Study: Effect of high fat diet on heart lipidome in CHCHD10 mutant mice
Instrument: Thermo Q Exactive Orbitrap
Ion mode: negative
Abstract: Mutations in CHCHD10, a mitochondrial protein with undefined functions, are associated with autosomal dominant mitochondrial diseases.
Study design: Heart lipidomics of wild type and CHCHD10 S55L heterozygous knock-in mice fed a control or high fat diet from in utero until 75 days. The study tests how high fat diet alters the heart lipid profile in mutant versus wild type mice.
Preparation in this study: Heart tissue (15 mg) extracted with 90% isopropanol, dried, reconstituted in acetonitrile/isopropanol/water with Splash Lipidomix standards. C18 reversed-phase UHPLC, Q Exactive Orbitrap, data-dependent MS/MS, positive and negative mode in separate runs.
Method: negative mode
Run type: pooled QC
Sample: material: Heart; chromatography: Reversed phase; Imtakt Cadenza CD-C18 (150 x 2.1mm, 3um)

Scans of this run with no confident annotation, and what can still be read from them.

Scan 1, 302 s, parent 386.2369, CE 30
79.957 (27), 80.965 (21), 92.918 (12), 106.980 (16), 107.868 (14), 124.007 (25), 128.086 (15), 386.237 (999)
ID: Tentatively the lipid FA 18:2 amide of taurine (C20H37NO4S, [M-H]-). (p = 0.58)

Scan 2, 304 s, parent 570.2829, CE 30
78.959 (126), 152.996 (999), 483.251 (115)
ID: Probably LPS 22:5, C28H46NO9P, as [M-H]-. (p = 0.76)

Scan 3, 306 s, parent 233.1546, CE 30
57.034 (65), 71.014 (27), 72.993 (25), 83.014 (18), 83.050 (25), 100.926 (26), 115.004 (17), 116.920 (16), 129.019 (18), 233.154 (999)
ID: Best ion formula, uncertain: C15H21O2-. Another ion of the same compound would help confirm this. (p = 0.84)
